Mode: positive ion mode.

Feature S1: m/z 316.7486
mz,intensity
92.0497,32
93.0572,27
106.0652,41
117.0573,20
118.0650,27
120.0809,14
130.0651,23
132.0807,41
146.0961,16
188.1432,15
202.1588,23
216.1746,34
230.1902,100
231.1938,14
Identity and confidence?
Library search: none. No formula scored well. By mass alone: 106.0652 C7H8N+, 92.0497 C6H6N+. Elutes at 7.0 min.

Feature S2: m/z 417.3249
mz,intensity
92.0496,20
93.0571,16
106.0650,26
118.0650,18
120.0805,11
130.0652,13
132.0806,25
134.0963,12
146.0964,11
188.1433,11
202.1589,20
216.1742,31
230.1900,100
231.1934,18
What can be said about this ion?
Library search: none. Ranked ion formulas (unconfirmed): C29H41N2+, score 0.29. By mass alone: 118.0650 C8H8N+, 106.0650 C7H8N+, 92.0496 C6H6N+. Elutes at 7.0 min.

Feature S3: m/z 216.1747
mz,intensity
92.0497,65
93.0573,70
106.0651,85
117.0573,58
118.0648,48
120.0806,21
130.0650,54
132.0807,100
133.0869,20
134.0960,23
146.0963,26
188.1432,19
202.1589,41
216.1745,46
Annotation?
Likely formula C15H21N ([M+H]+, ion C15H22N+). Confidence 0.82. Elutes at 7.1 min.
Fragment ions: 92.0497 C6H6N+ | 106.0651 C7H8N+ | 118.0648 C8H8N+ (loss of C7H14)

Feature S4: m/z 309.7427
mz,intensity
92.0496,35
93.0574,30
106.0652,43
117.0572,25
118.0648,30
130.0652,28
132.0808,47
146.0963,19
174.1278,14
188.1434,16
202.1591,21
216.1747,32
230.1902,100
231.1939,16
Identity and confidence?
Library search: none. No formula scored well. By mass alone: 106.0652 C7H8N+, 92.0496 C6H6N+. Elutes at 7.1 min.

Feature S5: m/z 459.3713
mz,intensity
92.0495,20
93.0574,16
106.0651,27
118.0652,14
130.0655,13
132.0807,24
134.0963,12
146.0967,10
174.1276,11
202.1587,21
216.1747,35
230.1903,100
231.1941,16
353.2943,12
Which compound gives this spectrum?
Possibly a dimer of the ion at 230.1903. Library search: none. Ranked ion formulas (unconfirmed): C32H47N2+, score 0.10. By mass alone: 118.0652 C8H8N+, 106.0651 C7H8N+, 92.0495 C6H6N+. Elutes at 7.1 min.

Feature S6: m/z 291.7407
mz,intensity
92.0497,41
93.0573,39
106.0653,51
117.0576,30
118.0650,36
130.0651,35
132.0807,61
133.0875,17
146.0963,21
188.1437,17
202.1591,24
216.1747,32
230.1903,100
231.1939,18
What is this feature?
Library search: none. No formula scored well. Elutes at 7.1 min.

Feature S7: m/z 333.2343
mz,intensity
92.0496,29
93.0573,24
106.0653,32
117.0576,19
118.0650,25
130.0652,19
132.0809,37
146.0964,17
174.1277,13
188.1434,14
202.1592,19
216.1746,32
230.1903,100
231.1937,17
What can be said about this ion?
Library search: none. Ranked ion formulas (unconfirmed): C23H29N2+, score 0.15. By mass alone: 118.0650 C8H8N+, 106.0653 C7H8N+, 92.0496 C6H6N+. Elutes at 7.1 min.

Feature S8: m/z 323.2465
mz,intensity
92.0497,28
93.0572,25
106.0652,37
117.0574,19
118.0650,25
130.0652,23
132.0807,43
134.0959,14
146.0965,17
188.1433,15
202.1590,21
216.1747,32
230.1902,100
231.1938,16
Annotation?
Ion formula probably C22H31N2+. Confidence 0.60. Elutes at 7.1 min.
Fragment ions: 92.0497 C6H6N+ | 106.0652 C7H8N+ | 118.0650 C8H8N+

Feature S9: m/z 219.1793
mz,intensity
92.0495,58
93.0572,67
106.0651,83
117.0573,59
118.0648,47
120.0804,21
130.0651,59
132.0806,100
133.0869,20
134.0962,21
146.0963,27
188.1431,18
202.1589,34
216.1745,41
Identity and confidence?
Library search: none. No formula scored well. Elutes at 7.1 min.

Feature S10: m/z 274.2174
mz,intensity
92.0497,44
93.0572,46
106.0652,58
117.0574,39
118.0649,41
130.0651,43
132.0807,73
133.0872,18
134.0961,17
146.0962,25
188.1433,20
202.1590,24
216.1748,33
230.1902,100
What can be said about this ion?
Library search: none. Ranked ion formulas (unconfirmed): C18H28NO+, score 0.86. If C18H28NO+: main product ions: 118.0649 C8H8N+, 106.0652 C7H8N+, 92.0497 C6H6N+. Elutes at 7.2 min.

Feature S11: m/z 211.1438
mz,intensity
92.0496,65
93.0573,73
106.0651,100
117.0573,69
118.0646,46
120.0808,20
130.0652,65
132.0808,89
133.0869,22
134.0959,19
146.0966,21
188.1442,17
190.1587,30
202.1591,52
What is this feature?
Ion formula probably C11H19N2O2+. Confidence 0.72. Elutes at 7.2 min.
Fragment ions: 92.0496 C6H6N+ | 106.0651 C7H8N+ | 118.0646 C8H8N+ (loss of C3H11NO2)

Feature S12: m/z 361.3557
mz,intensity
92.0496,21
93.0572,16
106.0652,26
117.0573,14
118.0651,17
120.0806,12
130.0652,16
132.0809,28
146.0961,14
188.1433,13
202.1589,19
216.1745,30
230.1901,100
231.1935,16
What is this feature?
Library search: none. No formula scored well. By mass alone: 118.0651 C8H8N+, 106.0652 C7H8N+, 92.0496 C6H6N+. Elutes at 7.2 min.

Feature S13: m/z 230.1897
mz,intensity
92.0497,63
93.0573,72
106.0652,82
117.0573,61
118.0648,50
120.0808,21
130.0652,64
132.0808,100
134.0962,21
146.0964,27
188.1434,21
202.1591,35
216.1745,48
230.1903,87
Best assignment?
Likely formula C16H23N ([M+H]+, ion C16H24N+). Confidence 0.78. Elutes at 7.2 min.
Fragment ions: 92.0497 C6H6N+ | 106.0652 C7H8N+ | 118.0648 C8H8N+

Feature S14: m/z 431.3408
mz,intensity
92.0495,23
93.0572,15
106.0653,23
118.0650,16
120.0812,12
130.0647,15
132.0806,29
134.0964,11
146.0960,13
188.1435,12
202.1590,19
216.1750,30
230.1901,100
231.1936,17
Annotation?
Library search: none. Ranked ion formulas (unconfirmed): C30H43N2+, score 0.34. By mass alone: 118.0650 C8H8N+, 106.0653 C7H8N+, 92.0495 C6H6N+. Elutes at 7.2 min.

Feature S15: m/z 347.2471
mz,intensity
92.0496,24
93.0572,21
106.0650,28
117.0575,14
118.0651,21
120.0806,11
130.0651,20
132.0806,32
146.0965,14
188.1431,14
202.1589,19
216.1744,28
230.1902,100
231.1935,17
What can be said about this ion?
Ion formula probably C24H31N2+. Confidence 0.63. Elutes at 7.2 min.
Fragment ions: 92.0496 C6H6N+ | 106.0650 C7H8N+ | 118.0651 C8H8N+

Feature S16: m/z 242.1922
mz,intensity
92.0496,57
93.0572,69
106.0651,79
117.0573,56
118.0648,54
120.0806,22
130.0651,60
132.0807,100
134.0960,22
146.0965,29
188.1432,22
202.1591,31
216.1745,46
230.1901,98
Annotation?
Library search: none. No formula scored well. By mass alone: 106.0651 C7H8N+, 92.0496 C6H6N+. Elutes at 7.2 min.

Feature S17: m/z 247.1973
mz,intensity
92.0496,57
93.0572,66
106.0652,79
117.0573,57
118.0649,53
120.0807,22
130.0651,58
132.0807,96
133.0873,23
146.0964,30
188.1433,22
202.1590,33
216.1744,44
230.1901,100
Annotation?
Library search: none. No formula scored well. Elutes at 7.3 min.

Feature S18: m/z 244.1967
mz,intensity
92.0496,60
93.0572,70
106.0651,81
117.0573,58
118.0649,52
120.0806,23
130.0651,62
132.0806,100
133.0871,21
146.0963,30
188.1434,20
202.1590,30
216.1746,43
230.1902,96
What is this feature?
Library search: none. No formula scored well. Elutes at 7.3 min.

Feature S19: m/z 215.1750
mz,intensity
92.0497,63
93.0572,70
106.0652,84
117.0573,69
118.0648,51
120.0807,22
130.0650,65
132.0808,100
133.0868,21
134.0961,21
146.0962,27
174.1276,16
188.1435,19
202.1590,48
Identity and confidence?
Ion formula probably C11H23N2O2+. Elutes at 7.3 min.

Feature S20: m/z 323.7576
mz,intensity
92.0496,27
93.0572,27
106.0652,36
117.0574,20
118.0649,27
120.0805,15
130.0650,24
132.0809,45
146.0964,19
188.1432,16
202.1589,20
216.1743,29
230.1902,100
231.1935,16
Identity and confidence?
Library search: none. No formula scored well. By mass alone: 118.0649 C8H8N+, 106.0652 C7H8N+, 92.0496 C6H6N+. Elutes at 7.3 min.

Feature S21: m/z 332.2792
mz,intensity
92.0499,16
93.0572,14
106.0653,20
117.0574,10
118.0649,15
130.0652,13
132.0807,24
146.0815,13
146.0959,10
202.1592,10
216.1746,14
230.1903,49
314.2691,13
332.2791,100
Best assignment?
Ion formula probably C18H38NO4+. A better scan would help confirm this. Confidence 0.76. Elutes at 7.3 min.
Fragment ions: 92.0499 C6H6N+ | 106.0653 C7H8N+ | 118.0649 C8H8N+ | 146.0815 C6H12NO3+ | 314.2691 C18H36NO3+ (loss of H2O) | 332.2791 C18H38NO4+ precursor
Possible structures for C18H37NO4 [M+H]+ (probability): batzellaside A, CCCCCCCCCCC(O)CC1CC(O)C(O)C(CO)N1 0.30 | 1-dodecyl-2-(hydroxymethyl)piperidine-3,4,5-triol, CCCCCCCCCCCCN1CC(O)C(O)C(O)C1CO 0.17 | none of these 0.53

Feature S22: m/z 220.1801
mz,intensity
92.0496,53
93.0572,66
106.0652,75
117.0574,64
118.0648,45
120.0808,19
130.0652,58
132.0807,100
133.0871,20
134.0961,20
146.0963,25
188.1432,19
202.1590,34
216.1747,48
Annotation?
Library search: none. Ranked ion formulas (unconfirmed): C13H22N3+, score 0.25. By mass alone: 118.0648 C8H8N+, 106.0652 C7H8N+, 92.0496 C6H6N+. Elutes at 7.3 min.

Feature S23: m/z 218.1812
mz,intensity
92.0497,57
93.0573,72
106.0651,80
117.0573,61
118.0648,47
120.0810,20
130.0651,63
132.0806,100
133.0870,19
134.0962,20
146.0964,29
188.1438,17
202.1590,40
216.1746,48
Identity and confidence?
Ion formula probably C15H22N+. What was isolated is the M+2 isotope of that ion. Confidence 0.74. Elutes at 7.3 min.

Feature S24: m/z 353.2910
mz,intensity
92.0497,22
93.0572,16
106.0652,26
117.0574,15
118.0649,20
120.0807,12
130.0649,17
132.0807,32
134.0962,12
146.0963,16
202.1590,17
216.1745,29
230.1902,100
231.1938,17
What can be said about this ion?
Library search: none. No formula scored well. By mass alone: 118.0649 C8H8N+, 106.0652 C7H8N+, 92.0497 C6H6N+. Elutes at 7.3 min.

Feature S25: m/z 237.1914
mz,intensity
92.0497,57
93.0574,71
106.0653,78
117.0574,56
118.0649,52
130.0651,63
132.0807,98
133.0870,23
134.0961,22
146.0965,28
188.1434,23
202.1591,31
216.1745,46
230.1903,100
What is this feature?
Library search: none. No formula scored well. Elutes at 7.3 min.

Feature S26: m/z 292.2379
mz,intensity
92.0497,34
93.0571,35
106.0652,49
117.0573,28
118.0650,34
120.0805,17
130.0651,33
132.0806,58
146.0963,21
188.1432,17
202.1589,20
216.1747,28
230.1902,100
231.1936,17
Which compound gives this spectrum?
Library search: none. Ranked ion formulas (unconfirmed): C17H30N3O+, score 0.24. By mass alone: 118.0650 C8H8N+, 106.0652 C7H8N+, 92.0497 C6H6N+. Elutes at 7.4 min.

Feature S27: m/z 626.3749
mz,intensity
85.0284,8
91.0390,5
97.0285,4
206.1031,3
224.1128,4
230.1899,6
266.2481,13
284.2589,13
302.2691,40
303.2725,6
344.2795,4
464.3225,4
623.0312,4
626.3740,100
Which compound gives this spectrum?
Likely the lipid Hex2Cer 17:0;O2 (C29H55NO13, [M+H]+). Confidence 0.81. Elutes at 7.4 min.
Fragment ions: 85.0284 C4H5O2+ | 91.0390 C3H7O3+ | 97.0285 C5H5O2+ | 206.1031 C8H16NO5+ | 224.1128 C8H18NO6+ | 266.2481 C17H32NO+ | 284.2589 C17H34NO2+ | 302.2691 C17H36NO3+ | 344.2795 C19H38NO4+ | 464.3225 C23H46NO8+ | 626.3740 C29H56NO13+ precursor

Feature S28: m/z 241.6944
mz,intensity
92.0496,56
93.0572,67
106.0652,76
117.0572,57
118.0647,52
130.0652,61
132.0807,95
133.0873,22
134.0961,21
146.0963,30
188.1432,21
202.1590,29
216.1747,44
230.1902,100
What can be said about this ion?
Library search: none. No formula scored well. Elutes at 7.4 min.

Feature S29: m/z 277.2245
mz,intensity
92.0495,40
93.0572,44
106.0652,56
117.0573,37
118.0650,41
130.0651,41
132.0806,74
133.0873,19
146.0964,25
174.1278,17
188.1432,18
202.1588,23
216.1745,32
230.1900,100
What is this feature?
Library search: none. No formula scored well. Elutes at 7.4 min.

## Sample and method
Source: Xestospongia (sponge)
Setting: Solomon Islands
Material: frozen sponge tissue
Method: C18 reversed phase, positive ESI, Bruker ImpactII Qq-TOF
Extract: dichloromethane-methanol (1:1)
Project: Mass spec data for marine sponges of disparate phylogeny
Keywords: Marine sponge, Natural products
MassIVE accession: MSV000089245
